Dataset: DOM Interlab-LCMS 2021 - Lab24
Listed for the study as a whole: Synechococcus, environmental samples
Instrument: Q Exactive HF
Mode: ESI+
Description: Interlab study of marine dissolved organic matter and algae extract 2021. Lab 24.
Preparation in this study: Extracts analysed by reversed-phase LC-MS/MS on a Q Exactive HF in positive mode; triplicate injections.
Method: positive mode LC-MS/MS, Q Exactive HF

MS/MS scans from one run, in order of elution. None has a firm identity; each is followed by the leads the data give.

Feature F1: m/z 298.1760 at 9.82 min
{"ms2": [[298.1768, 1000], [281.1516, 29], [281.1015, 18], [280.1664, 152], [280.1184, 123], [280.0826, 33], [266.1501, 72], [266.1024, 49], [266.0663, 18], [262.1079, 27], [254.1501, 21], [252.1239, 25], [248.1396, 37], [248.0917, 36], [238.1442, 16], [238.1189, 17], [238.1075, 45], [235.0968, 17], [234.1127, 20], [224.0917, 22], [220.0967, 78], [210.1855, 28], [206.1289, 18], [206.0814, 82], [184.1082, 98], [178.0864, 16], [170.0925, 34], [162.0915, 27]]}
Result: Tentative composition C14H24N3O4+. This ion alone may not settle the call. (p = 0.65).
Annotated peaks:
162.0915: C10H12NO+
170.0925: C7H12N3O2+
178.0864: C10H12NO2+
184.1082: C8H14N3O2+
206.0814: C11H12NO3+ (loss of C3H12N2O)
206.1289: C11H16N3O+ (loss of C3H8O3)
210.1855: C13H24NO+ (loss of CN2O3)
220.0967: C12H14NO3+ (loss of C2H10N2O)
224.0917: C11H14NO4+ (loss of C3H10N2)
234.1127: C13H16NO3+ (loss of CH8N2O)
238.1075: C12H16NO4+ (loss of C2H8N2)
238.1189: C11H16N3O3+ (loss of C3H8O)
238.1442: C13H20NO3+ (loss of CH4N2O)
248.1396: C13H18N3O2+ (loss of CH6O2)
252.1239: C13H18NO4+ (loss of CH6N2)
254.1501: C12H20N3O3+ (loss of C2H4O)
266.1501: C13H20N3O3+ (loss of CH4O)
280.1664: C14H22N3O3+ (loss of H2O)
298.1768: C14H24N3O4+ precursor

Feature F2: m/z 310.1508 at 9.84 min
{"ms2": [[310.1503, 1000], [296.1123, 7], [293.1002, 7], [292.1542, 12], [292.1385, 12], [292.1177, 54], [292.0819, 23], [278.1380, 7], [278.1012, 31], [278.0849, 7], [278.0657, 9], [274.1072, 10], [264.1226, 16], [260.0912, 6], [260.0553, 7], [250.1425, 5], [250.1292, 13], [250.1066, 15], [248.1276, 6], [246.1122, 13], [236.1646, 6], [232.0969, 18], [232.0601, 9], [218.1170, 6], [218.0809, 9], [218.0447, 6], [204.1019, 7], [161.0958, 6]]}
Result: Likely calcium adduct ion: CaC15H28NOS+. (p = 0.64)

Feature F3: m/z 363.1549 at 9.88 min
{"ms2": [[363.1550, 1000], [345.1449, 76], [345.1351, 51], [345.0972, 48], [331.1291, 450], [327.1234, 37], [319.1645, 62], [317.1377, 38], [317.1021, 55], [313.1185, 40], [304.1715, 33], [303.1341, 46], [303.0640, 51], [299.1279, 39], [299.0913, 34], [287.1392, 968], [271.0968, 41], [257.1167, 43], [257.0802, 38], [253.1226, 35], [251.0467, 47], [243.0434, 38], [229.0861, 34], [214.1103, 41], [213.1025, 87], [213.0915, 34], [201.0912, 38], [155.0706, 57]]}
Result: C18H23N2O6+; most likely C18H22N2O6 as [M+H]+. No structure assigned. (p = 0.88).
Annotated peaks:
155.0706: C8H11O3+
213.1025: C13H13N2O+
257.1167: C16H17O3+
271.0968: C16H15O4+ (loss of C2H8N2O2)
287.1392: C16H19N2O3+ (loss of C2H4O3)
303.1341: C16H19N2O4+ (loss of C2H4O2)
313.1185: C17H17N2O4+ (loss of CH6O2)
317.1021: C17H17O6+ (loss of CH6N2)
319.1645: C17H23N2O4+ (loss of CO2)
331.1291: C17H19N2O5+ (loss of CH4O)
345.1449: C18H21N2O5+ (loss of H2O)
363.1550: C18H23N2O6+ precursor

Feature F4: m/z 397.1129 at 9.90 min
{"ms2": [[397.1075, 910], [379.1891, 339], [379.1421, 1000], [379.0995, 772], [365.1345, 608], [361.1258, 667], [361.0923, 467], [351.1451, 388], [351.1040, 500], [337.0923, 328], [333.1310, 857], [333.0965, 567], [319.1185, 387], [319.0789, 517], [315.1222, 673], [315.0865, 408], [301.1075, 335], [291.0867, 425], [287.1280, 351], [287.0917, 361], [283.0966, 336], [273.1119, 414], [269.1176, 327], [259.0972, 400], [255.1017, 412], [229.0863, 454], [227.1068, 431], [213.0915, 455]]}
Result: C18H21O10+; most likely C18H20O10 as [M+H]+. No structure assigned. (p = 0.87).
Annotated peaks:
213.0915: C14H13O2+
227.1068: C15H15O2+
229.0863: C14H13O3+
255.1017: C16H15O3+
259.0972: C15H15O4+
273.1119: C16H17O4+
283.0966: C17H15O4+
287.0917: C16H15O5+
291.0867: C15H15O6+
301.1075: C17H17O5+ (loss of CH4O5)
315.0865: C17H15O6+ (loss of CH6O4)
319.1185: C17H19O6+ (loss of CH2O4)
333.0965: C17H17O7+ (loss of CH2O2 + H2O)
337.0923: C16H17O8+ (loss of C2H4O2)
361.0923: C18H17O8+ (loss of 2 H2O)

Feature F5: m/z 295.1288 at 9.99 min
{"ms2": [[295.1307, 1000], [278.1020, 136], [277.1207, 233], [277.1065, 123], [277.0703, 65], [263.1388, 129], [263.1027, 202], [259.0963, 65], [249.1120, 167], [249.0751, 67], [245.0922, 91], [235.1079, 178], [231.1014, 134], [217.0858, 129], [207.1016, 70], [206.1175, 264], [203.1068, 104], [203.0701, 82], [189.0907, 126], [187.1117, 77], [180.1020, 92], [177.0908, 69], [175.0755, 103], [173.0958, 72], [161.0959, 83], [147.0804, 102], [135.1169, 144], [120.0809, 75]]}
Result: [M+H]+ of C14H18N2O5; probably Aspartame, COC(=O)C(Cc1ccccc1)NC(=O)C(N)CC(=O)O or a near isomer. (p = 0.78).
Annotated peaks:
120.0809: C8H10N+
135.1169: C10H15+
147.0804: C10H11O+
161.0959: C11H13O+
173.0958: C12H13O+
175.0755: C11H11O2+
177.0908: C11H13O2+
180.1020: C10H14NO2+
187.1117: C13H15O+
189.0907: C12H13O2+
203.0701: C12H11O3+ (loss of C2H8N2O2)
203.1068: C13H15O2+ (loss of CH4N2O3)
206.1175: C12H16NO2+ (loss of C2H3NO3)
207.1016: C12H15O3+ (loss of C2H4N2O2)
217.0858: C13H13O3+ (loss of CH6N2O2)
235.1079: C12H15N2O3+ (loss of C2H4O2)
245.0922: C13H13N2O3+ (loss of CH6O2)
249.0751: C13H13O5+ (loss of CH6N2)
263.1027: C13H15N2O4+ (loss of CH4O)
278.1020: C14H16NO5+ (loss of NH3)
295.1307: C14H19N2O5+ precursor
Chance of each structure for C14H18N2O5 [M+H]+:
Aspartame, COC(=O)C(Cc1ccccc1)NC(=O)C(N)CC(=O)O: 0.78
none of these: 0.22

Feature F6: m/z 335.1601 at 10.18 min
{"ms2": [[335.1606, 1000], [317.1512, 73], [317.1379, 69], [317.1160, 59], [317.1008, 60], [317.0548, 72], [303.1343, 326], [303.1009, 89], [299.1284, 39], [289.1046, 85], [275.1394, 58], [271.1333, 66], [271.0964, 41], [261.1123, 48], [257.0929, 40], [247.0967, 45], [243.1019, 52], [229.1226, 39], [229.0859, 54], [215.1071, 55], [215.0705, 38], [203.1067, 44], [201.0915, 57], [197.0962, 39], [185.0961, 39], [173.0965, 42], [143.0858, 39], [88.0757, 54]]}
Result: Tentative composition C17H23N2O5+. This spectrum alone may not be enough to confirm it. (p = 0.74).
Annotated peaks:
88.0757: C4H10NO+
143.0858: C11H11+
173.0965: C12H13O+
185.0961: C13H13O+
197.0962: C14H13O+
201.0915: C13H13O2+
203.1067: C13H15O2+
215.0705: C13H11O3+
215.1071: C14H15O2+
229.0859: C14H13O3+
229.1226: C15H17O2+
243.1019: C15H15O3+ (loss of C2H8N2O2)
247.0967: C14H15O4+ (loss of C3H8N2O)
257.0929: C14H13N2O3+ (loss of C3H10O2)
261.1123: C15H17O4+ (loss of C2H6N2O)
271.0964: C16H15O4+ (loss of CH8N2O)
275.1394: C15H19N2O3+ (loss of C2H4O2)
303.1343: C16H19N2O4+ (loss of CH4O)
335.1606: C17H23N2O5+ precursor

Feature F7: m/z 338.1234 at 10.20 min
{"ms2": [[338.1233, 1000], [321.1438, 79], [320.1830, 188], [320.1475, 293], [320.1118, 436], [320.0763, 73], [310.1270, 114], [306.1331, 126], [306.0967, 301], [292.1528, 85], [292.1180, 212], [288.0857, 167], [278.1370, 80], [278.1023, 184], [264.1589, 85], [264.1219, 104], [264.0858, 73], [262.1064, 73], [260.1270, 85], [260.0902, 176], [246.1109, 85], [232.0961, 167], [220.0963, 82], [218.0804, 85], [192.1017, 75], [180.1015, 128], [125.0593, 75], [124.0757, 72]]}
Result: Ion formula C16H20NO7+; adduct and structure open.

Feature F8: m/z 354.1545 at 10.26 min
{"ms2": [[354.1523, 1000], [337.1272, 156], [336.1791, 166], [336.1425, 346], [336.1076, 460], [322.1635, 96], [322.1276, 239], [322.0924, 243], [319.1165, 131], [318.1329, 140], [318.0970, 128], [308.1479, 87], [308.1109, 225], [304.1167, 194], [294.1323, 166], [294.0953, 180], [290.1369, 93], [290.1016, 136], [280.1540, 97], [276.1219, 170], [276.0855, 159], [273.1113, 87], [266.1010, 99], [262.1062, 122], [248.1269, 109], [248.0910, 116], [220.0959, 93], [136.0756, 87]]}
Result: Mass differences fit NH3 to 337.1272, CH4O to 322.1276, H2O + NH3 to 319.1165, 2 H2O to 318.1329. Fragments with one fitting formula: 136.0756 C8H10NO+. Commonly read as 136.0756 (tyrosine immonium), though other structures fit.

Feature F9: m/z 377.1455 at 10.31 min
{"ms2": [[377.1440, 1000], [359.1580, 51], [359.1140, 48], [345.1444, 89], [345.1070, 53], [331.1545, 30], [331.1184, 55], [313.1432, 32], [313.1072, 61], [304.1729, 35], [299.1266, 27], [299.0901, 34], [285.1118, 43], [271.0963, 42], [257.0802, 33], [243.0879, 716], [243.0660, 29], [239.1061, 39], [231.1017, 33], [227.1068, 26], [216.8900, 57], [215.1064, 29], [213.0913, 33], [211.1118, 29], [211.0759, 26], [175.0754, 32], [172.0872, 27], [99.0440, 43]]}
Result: Likely Riboflavin, Cc1cc2nc3c(=O)[nH]c(=O)nc-3n(CC(O)C(O)C(O)CO)c2cc1C (C17H20N4O6, [M+H]+). Class: Pteridines and derivatives. (p = 0.74).
Annotated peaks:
99.0440: C5H7O2+
175.0754: C11H11O2+
211.1118: C15H15O+
213.0913: C14H13O2+
231.1017: C14H15O3+
243.0879: C12H11N4O2+ from *n1c2nc(=O)[nH]c(=O)c-2nc2cc(C)c(C)cc21
257.0802: C15H13O4+
377.1440: C17H21N4O6+ precursor
Chance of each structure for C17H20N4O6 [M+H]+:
Riboflavin, Cc1cc2nc3c(=O)[nH]c(=O)nc-3n(CC(O)C(O)C(O)CO)c2cc1C: 0.74
Cc1cc2nc3[nH]c(=O)n(CC(O)C(O)C(O)CO)c(=O)c3nc2cc1C: 0.08
Cc1cccc2c1nc1c(=O)n(C)c(=O)nc-1n2CC(O)C(O)C(O)CO: 0.06
Cc1cc2nc(-c3nnco3)c(=O)n(CC(O)C(O)C(O)CO)c2cc1C: 0.05
none of these: 0.07

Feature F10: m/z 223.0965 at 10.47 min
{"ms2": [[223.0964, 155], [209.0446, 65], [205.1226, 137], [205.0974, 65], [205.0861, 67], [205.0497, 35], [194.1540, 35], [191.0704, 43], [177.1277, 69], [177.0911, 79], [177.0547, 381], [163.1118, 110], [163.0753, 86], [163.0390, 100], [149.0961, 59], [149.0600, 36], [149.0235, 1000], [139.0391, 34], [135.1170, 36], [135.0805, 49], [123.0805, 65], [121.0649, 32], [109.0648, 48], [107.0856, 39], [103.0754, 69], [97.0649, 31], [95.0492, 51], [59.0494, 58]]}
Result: Tentatively Diethyl phthalate, CCOC(=O)c1ccccc1C(=O)OCC or a related isomer (C12H14O4, [M+H]+). (p = 0.59).
Annotated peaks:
59.0494: C3H7O+
95.0492: C6H7O+
103.0754: C5H11O2+
109.0648: C7H9O+
123.0805: C8H11O+
135.0805: C9H11O+ (loss of C3H4O3)
149.0235: C8H5O3+ (loss of C4H10O)
149.0961: C10H13O+ (loss of C2H2O3)
163.0390: C9H7O3+ (loss of C3H8O)
163.0753: C10H11O2+ (loss of C2H4O2)
177.0547: C10H9O3+ (loss of C2H6O)
177.0911: C11H13O2+ (loss of CH2O2)
191.0704: C11H11O3+ (loss of CH4O)
205.0861: C12H13O3+ (loss of H2O)
223.0964: C12H15O4+ precursor
Chance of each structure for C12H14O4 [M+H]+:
Diethyl phthalate, CCOC(=O)c1ccccc1C(=O)OCC: 0.23
none of these: 0.77

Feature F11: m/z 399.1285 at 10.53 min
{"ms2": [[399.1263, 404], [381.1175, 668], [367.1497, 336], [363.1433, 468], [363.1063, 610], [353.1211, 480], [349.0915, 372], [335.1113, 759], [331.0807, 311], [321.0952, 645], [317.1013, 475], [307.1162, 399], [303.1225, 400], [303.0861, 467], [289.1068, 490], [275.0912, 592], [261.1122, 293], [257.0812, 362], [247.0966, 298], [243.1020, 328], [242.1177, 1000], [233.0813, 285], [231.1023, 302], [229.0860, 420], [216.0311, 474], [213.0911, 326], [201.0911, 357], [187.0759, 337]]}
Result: C18H23O10+; most likely C18H22O10 as [M+H]+. No structure assigned. (p = 0.96).
Annotated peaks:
187.0759: C12H11O2+
201.0911: C13H13O2+
213.0911: C14H13O2+
229.0860: C14H13O3+
231.1023: C14H15O3+
233.0813: C13H13O4+
243.1020: C15H15O3+
247.0966: C14H15O4+
257.0812: C15H13O4+
261.1122: C15H17O4+
275.0912: C15H15O5+
289.1068: C16H17O5+
303.0861: C16H15O6+ (loss of C2H8O4)
303.1225: C17H19O5+ (loss of CH4O5)
317.1013: C17H17O6+ (loss of CH6O4)
331.0807: C17H15O7+ (loss of CH8O3)
349.0915: C17H17O8+ (loss of CH6O2)
381.1175: C18H21O9+ (loss of H2O)
399.1263: C18H23O10+ precursor

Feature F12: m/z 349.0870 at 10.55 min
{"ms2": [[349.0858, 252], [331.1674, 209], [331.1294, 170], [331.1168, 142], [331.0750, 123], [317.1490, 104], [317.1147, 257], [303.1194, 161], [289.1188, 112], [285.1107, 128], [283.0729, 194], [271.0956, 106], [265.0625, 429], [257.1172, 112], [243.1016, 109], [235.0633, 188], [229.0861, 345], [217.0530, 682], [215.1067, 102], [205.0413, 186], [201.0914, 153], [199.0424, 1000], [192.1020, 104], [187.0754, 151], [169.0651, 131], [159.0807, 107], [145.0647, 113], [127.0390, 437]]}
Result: Likely calcium adduct ion: CaC12H23NO6S+. (p = 0.56)

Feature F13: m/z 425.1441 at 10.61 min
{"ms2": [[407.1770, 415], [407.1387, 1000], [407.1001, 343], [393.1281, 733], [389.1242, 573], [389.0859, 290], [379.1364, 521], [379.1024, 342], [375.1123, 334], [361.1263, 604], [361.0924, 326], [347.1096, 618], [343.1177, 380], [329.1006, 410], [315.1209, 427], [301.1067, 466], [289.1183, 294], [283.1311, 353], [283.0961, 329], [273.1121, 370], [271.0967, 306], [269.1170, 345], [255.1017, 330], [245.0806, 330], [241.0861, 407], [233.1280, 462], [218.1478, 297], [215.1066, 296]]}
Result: C20H25O10+; most likely C20H24O10 as [M+H]+. No structure assigned.

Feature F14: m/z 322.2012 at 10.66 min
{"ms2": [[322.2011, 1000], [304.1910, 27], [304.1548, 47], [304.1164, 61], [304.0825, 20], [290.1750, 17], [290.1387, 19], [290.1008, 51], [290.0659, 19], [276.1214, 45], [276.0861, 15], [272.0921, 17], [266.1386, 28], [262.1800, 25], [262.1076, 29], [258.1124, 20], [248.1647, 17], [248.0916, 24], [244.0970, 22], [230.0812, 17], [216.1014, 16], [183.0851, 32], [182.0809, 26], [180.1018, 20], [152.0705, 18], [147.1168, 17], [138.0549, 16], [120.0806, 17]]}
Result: Tentative composition C18H28NO4+.

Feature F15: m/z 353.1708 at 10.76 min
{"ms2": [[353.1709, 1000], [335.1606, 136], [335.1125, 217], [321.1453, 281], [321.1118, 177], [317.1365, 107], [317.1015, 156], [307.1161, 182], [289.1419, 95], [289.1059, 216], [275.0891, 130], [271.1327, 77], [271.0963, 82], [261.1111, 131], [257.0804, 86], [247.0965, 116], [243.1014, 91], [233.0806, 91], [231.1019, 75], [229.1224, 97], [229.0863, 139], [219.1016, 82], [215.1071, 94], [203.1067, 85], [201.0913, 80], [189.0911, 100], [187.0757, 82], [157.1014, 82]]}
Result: Mass differences fit H2O to 335.1606, CH4O to 321.1453. Fragments with one fitting formula: 157.1014 C12H13+.

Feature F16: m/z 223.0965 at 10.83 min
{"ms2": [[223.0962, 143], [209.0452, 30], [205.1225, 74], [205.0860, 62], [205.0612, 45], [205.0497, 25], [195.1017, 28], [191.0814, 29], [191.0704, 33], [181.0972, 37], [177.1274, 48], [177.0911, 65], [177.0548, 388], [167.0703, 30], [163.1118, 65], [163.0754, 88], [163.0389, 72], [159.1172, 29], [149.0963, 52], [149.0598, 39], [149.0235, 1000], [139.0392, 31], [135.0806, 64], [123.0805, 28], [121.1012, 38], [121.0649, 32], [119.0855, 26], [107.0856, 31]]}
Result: Tentatively Diethyl phthalate, CCOC(=O)c1ccccc1C(=O)OCC (C12H14O4, [M+H]+). (p = 0.61).
Annotated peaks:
135.0806: C9H11O+ (loss of C3H4O3)
149.0235: C8H5O3+ (loss of C4H10O)
149.0963: C10H13O+ (loss of C2H2O3)
163.0389: C9H7O3+ (loss of C3H8O)
163.0754: C10H11O2+ (loss of C2H4O2)
177.0548: C10H9O3+ (loss of C2H6O)
177.0911: C11H13O2+ (loss of CH2O2)
205.0860: C12H13O3+ (loss of H2O)
223.0962: C12H15O4+ precursor
Chance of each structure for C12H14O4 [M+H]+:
Diethyl phthalate, CCOC(=O)c1ccccc1C(=O)OCC: 0.61
Monobutyl phthalate, CCCCOC(=O)c1ccccc1C(=O)O: 0.10
none of these: 0.29

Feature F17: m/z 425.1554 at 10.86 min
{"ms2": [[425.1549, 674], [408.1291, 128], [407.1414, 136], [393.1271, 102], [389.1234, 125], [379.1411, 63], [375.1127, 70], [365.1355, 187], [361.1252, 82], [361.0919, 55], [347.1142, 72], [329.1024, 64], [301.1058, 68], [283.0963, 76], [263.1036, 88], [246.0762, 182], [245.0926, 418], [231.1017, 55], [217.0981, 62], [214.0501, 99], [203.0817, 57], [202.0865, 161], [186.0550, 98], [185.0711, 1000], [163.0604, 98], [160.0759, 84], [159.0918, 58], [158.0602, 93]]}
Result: C19H25N2O9+; most likely C19H24N2O9 as [M+H]+. No structure assigned. (p = 0.71).
Annotated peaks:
158.0602: C10H8NO+
159.0918: C10H11N2+
160.0759: C10H10NO+
163.0604: C6H11O5+
185.0711: C11H9N2O+
186.0550: C11H8NO2+
202.0865: C12H12NO2+
203.0817: C11H11N2O2+
214.0501: C12H8NO3+
217.0981: C12H13N2O2+
231.1017: C14H15O3+
245.0926: C13H13N2O3+
246.0762: C13H12NO4+
263.1036: C13H15N2O4+
283.0963: C17H15O4+
329.1024: C18H17O6+ (loss of CH8N2O3)
361.0919: C18H17O8+ (loss of CH8N2O)
361.1252: C14H21N2O9+ (loss of C5H4)
365.1355: C17H21N2O7+ (loss of C2H4O2)
408.1291: C19H22NO9+ (loss of NH3)
425.1549: C19H25N2O9+ precursor

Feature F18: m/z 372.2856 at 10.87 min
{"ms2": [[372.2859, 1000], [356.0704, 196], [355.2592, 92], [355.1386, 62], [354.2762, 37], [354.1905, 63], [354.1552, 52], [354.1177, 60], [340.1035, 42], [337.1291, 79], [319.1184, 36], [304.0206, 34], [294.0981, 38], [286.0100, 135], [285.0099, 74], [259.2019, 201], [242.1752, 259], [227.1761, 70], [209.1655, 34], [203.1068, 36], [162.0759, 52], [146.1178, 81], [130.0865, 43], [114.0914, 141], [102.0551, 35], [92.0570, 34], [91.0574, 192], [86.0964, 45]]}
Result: Mass differences fit NH3 to 355.2592, H2O to 354.2762. Fragments with one fitting formula: 146.1178 C7H16NO2+, 130.0865 C6H12NO2+, 114.0914 C6H12NO+, 102.0551 C4H8NO2+, 86.0964 C5H12N+. Commonly read as 86.0964 (leucine or isoleucine immonium), though other structures fit.

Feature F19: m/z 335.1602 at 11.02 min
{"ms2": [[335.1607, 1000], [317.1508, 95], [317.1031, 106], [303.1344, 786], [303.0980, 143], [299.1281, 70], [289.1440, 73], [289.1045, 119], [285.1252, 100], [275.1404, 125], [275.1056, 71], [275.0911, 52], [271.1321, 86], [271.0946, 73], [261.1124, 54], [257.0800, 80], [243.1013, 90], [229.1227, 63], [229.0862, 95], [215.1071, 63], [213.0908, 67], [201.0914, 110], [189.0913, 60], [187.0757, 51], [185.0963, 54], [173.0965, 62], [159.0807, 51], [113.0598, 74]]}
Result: Tentative composition C17H23N2O5+. (p = 0.73).
Annotated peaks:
113.0598: C6H9O2+
159.0807: C11H11O+
173.0965: C12H13O+
185.0963: C13H13O+
187.0757: C12H11O2+
189.0913: C12H13O2+
201.0914: C13H13O2+
213.0908: C14H13O2+
215.1071: C14H15O2+
229.0862: C14H13O3+
229.1227: C15H17O2+
243.1013: C15H15O3+ (loss of C2H8N2O2)
261.1124: C15H17O4+ (loss of C2H6N2O)
275.0911: C15H15O5+ (loss of C2H8N2)
303.1344: C16H19N2O4+ (loss of CH4O)
317.1508: C17H21N2O4+ (loss of H2O)
335.1607: C17H23N2O5+ precursor
